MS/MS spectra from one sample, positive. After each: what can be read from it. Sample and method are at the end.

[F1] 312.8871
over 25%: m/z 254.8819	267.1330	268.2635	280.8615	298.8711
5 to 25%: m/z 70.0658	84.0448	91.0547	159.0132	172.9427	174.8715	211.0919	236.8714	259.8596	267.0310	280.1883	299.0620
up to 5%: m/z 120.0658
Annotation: Neutral losses: CH4O to 280.8615. Low-mass fragments fit 91.0547 C7H7+, 84.0448 C4H6NO+, 70.0658 C4H8N+. No formula scored well. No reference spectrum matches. Retention 3.8 min.

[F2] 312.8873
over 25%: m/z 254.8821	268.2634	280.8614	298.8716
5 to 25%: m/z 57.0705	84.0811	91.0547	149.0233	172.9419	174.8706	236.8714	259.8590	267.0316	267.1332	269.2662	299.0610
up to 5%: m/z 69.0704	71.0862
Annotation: Neutral losses: CH4O to 280.8614. Low-mass fragments fit 91.0547 C7H7+, 84.0811 C5H10N+, 57.0705 C4H9+. No formula scored well. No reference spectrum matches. Retention 5.3 min.

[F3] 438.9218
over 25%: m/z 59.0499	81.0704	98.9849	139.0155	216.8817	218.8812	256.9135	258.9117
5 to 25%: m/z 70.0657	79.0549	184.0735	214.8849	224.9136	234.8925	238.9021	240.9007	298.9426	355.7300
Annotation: Low-mass fragments fit 81.0704 C6H9+, 79.0549 C6H7+, 70.0657 C4H8N+. No formula scored well. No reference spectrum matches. Retention 5.3 min.

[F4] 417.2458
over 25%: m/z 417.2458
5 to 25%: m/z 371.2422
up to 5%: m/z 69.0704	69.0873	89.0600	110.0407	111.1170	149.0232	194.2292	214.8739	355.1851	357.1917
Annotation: Neutral losses: CH2O2 to 371.2422. Low-mass fragments fit 111.1170 C8H15+, 89.0600 C4H9O2+, 69.0704 C5H9+. Commonly read as 89.0600 (polyethylene glycol unit), though other structures fit. No formula scored well. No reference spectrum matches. Retention 10.1 min.

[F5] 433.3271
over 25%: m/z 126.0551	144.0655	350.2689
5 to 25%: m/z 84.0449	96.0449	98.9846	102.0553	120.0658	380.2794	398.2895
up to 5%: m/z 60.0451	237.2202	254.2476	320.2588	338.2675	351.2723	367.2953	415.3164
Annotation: Tentative composition C22H45N2O6+. Confidence 0.84. Retention 11.3 min.
Annotated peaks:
m/z 60.0451 C2H6NO+
m/z 84.0449 C4H6NO+
m/z 96.0449 C5H6NO+
m/z 102.0553 C4H8NO2+
m/z 120.0658 C4H10NO3+
m/z 126.0551 C6H8NO2+
m/z 144.0655 C6H10NO3+

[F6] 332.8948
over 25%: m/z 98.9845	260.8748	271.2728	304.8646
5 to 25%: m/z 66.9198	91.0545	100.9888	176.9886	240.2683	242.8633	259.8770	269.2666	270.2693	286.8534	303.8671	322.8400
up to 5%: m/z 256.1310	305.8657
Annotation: Reads as inorganic or metal-containing ion. Confidence 0.80. Retention 11.8 min.

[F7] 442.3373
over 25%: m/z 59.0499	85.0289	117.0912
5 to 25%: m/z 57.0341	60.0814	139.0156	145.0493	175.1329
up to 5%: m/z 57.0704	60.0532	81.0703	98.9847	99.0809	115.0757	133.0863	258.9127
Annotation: Likely PPG (7), CC(O)COC(C)COC(C)COC(C)COC(C)COC(C)COC(C)CO or a close isomer (C21H44O8, [M+NH4]+). Likely class: Organooxygen compounds. Confidence 0.89. Retention 15.7 min.
Ranked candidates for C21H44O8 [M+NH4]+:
PPG (7), CC(O)COC(C)COC(C)COC(C)COC(C)COC(C)COC(C)CO 0.33
CC(O)COCC(C)OCC(C)OCC(C)OCC(C)OCC(C)OCC(C)O 0.06
other 0.61
Annotated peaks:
m/z 57.0341 C3H5O+
m/z 59.0499 C3H7O+
m/z 85.0289 C4H5O2+
m/z 117.0912 C6H13O2+
m/z 145.0493 C6H9O4+
m/z 175.1329 C9H19O3+

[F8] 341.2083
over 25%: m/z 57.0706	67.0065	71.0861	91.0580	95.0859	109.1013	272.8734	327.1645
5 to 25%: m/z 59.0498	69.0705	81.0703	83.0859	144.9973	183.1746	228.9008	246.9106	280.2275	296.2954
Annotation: Tentative composition C20H30NaO3+. This spectrum alone may not be enough to confirm it. Retention 16.5 min.

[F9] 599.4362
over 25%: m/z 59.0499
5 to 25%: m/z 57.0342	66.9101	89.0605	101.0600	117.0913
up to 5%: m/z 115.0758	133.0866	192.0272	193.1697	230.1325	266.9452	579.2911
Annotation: Tentatively CC(O)COC(C)COC(C)COC(C)COC(C)COCC(C)OCC(C)OCC(C)OCC(C)OCC(C)O or a related isomer (C30H62O11, [M+H]+). Likely class: Organooxygen compounds. Confidence 0.52. Retention 17.0 min.
Ranked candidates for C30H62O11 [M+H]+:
PPG (10), CC(O)COC(C)COC(C)COC(C)COC(C)COC(C)COC(C)COC(C)COC(C)COC(C)CO 0.30
CC(O)COC(C)COC(C)COC(C)COC(C)COCC(C)OCC(C)OCC(C)OCC(C)OCC(C)O 0.13
other 0.57
Annotated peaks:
m/z 57.0342 C3H5O+
m/z 59.0499 C3H7O+
m/z 89.0605 C4H9O2+
m/z 101.0600 C5H9O2+
m/z 117.0913 C6H13O2+

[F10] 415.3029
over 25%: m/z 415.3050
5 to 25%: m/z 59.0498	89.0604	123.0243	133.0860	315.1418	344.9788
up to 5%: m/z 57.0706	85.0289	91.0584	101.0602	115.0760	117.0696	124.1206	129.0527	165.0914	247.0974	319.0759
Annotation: Low-mass fragments fit 133.0860 C6H13O3+, 115.0760 C6H11O2+, 101.0602 C5H9O2+, 89.0604 C4H9O2+, 85.0289 C4H5O2+, 59.0498 C3H7O+. Commonly read as 133.0860 (polyethylene glycol unit), 89.0604 (polyethylene glycol unit), though other structures fit. No formula scored well. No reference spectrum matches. Retention 17.2 min.

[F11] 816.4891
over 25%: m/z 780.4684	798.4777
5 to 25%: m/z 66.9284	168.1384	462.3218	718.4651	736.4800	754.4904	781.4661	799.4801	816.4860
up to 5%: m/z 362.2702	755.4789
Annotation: C45H70NO12+; most likely C45H69NO12 as [M+H]+. No structure assigned. Retention 17.7 min.

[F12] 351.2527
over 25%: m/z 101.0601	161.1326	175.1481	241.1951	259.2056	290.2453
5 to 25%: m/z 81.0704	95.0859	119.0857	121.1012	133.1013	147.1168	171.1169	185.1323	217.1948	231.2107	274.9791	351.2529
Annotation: Probably MG 18:4, C21H34O4, as [M+H]+. Confidence 0.71. Retention 18.7 min.
Annotated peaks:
m/z 81.0704 C6H9+
m/z 95.0859 C7H11+
m/z 101.0601 C5H9O2+
m/z 119.0857 C9H11+
m/z 121.1012 C9H13+
m/z 133.1013 C10H13+
m/z 147.1168 C11H15+
m/z 161.1326 C12H17+
m/z 171.1169 C13H15+
m/z 175.1481 C13H19+
m/z 185.1323 C14H17+
m/z 231.2107 C17H27+
m/z 241.1951 C18H25+
m/z 259.2056 C18H27O+ (C3H8O3 lost)
m/z 351.2529 precursor

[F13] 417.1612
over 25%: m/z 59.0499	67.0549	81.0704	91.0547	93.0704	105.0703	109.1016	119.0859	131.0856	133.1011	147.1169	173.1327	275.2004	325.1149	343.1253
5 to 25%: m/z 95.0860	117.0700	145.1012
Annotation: Low-mass fragments fit 173.1327 C13H17+, 147.1169 C11H15+, 145.1012 C11H13+, 133.1011 C10H13+, 131.0856 C10H11+, 119.0859 C9H11+, 117.0700 C9H9+, 109.1016 C8H13+, 105.0703 C8H9+, 95.0860 C7H11+, 93.0704 C7H9+, 91.0547 C7H7+, 81.0704 C6H9+, 67.0549 C5H7+. Commonly read as 91.0547 (benzyl or tropylium), though other structures fit. No formula scored well. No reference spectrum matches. Retention 18.7 min.

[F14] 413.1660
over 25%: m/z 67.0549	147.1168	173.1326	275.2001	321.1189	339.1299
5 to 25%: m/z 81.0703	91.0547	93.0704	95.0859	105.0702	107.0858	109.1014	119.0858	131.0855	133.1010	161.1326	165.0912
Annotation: Low-mass fragments fit 173.1326 C13H17+, 161.1326 C12H17+, 131.0855 C10H11+, 119.0858 C9H11+, 109.1014 C8H13+, 107.0858 C8H11+, 105.0702 C8H9+, 95.0859 C7H11+, 93.0704 C7H9+, 91.0547 C7H7+, 81.0703 C6H9+, 67.0549 C5H7+. Commonly read as 91.0547 (benzyl or tropylium), though other structures fit. No formula scored well. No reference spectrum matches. Retention 18.8 min.

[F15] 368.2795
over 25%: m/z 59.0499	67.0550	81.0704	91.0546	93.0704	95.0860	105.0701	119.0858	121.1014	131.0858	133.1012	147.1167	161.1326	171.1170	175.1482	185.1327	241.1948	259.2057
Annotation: A weak lead: MG 18:4, C21H34O4, [M+NH4]+. Confidence 0.50. Retention 18.8 min.
Annotated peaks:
m/z 59.0499 C3H7O+
m/z 67.0550 C5H7+
m/z 81.0704 C6H9+
m/z 91.0546 C7H7+
m/z 93.0704 C7H9+
m/z 95.0860 C7H11+
m/z 105.0701 C8H9+
m/z 119.0858 C9H11+
m/z 121.1014 C9H13+
m/z 131.0858 C10H11+
m/z 133.1012 C10H13+
m/z 147.1167 C11H15+
m/z 161.1326 C12H17+
m/z 171.1170 C13H15+
m/z 175.1482 C13H19+
m/z 185.1327 C14H17+
m/z 259.2057 C18H27O+

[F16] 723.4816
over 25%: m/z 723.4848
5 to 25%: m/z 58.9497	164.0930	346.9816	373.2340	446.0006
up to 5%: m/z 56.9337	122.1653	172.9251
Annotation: Tentative composition C42H68NaO8+. This ion alone may not settle the call. Retention 18.9 min.

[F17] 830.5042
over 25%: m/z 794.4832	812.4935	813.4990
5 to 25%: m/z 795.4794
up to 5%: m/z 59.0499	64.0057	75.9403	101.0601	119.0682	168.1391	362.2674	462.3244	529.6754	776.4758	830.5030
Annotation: Ion formula C46H72NO12+; adduct and structure open. Retention 19.6 min.

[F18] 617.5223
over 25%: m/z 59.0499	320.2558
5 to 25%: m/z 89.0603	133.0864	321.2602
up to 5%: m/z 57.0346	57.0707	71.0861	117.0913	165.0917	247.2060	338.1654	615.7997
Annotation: Low-mass fragments fit 133.0864 C6H13O3+, 89.0603 C4H9O2+. Commonly read as 89.0603 (polyethylene glycol unit), though other structures fit. No formula scored well. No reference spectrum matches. Retention 19.6 min.

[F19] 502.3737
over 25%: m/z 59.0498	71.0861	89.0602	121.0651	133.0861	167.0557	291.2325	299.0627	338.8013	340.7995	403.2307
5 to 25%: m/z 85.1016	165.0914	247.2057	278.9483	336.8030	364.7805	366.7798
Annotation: C27H52NO7+; most likely C27H48O7 as [M+NH4]+. No structure assigned. Confidence 0.79. Retention 19.7 min.
Ranked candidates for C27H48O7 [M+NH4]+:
CCCCCCCCCc1ccc(OCCOCCOCCOCCOCCOCCO)cc1 0.38
CCCCCCCCCc1ccccc1OCCOCCOCCOCCOCCOCCO 0.04
CCCCCCCCCOCCOCCOCCOCCOCCOCCOc1ccccc1 0.04
CCCCCCC(C)(C)c1ccc(OCCOCCOCCOCCOCCOCCO)cc1 0.03
other 0.51
Annotated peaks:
m/z 59.0498 C3H7O+
m/z 71.0861 C5H11+
m/z 85.1016 C6H13+
m/z 121.0651 C8H9O+
m/z 165.0914 C10H13O2+
m/z 167.0557 C5H11O6+
m/z 247.2057 C17H27O+

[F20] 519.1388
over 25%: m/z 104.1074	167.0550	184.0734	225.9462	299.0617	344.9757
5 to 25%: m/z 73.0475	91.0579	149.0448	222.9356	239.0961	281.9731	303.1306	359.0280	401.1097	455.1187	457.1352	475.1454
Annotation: Reads as siloxane background ion. Confidence 0.95. Retention 20.0 min.

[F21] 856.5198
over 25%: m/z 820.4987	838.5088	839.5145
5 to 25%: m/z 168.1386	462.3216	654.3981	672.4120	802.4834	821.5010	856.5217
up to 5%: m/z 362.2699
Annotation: C48H74NO12+; most likely C48H73NO12 as [M+H]+. No structure assigned. Retention 20.7 min.

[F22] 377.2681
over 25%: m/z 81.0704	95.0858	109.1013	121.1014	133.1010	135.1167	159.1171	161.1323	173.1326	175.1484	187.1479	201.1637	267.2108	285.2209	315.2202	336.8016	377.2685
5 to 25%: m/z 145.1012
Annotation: Ion formula C23H37O4+; adduct and structure open. Confidence 1.00. Retention 21.0 min.
Annotated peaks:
m/z 81.0704 C6H9+
m/z 95.0858 C7H11+
m/z 109.1013 C8H13+
m/z 121.1014 C9H13+
m/z 133.1010 C10H13+
m/z 135.1167 C10H15+
m/z 145.1012 C11H13+
m/z 159.1171 C12H15+
m/z 161.1323 C12H17+
m/z 173.1326 C13H17+
m/z 175.1484 C13H19+
m/z 187.1479 C14H19+
m/z 201.1637 C15H21+
m/z 267.2108 C20H27+
m/z 377.2685 precursor

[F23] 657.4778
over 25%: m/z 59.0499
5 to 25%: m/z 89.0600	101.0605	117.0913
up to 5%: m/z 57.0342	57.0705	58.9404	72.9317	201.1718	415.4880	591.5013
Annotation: Tentatively PPG (11), CC(O)COC(C)COC(C)COC(C)COC(C)COC(C)COC(C)COC(C)COC(C)COC(C)COC(C)CO (C33H68O12, [M+H]+). Likely class: Organooxygen compounds. Confidence 0.67. Retention 21.2 min.
Ranked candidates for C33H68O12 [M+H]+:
PPG (11), CC(O)COC(C)COC(C)COC(C)COC(C)COC(C)COC(C)COC(C)COC(C)COC(C)COC(C)CO 0.67
other 0.33
Annotated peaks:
m/z 57.0342 C3H5O+
m/z 59.0499 C3H7O+
m/z 89.0600 C4H9O2+
m/z 101.0605 C5H9O2+
m/z 117.0913 C6H13O2+

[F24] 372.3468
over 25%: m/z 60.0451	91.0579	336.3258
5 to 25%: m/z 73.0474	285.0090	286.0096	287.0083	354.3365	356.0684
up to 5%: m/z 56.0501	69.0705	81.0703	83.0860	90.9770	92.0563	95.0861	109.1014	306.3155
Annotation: C22H46NO3+; most likely C22H45NO3 as [M+H]+. No structure assigned. Retention 21.7 min.

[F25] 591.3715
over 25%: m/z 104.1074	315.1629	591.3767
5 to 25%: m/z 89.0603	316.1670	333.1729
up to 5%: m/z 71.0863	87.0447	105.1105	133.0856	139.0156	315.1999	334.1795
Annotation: Low-mass fragments fit 104.1074 C5H14NO+, 89.0603 C4H9O2+. Commonly read as 104.1074 (choline), though other structures fit. No formula scored well. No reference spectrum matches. Retention 22.5 min.

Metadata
Species: Vulcanidas insolatus
MS platform: Q Exactive
Preparation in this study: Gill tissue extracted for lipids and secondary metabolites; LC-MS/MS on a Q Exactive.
Run details: material: gill tissue
Dataset: Bathymodiolus comp
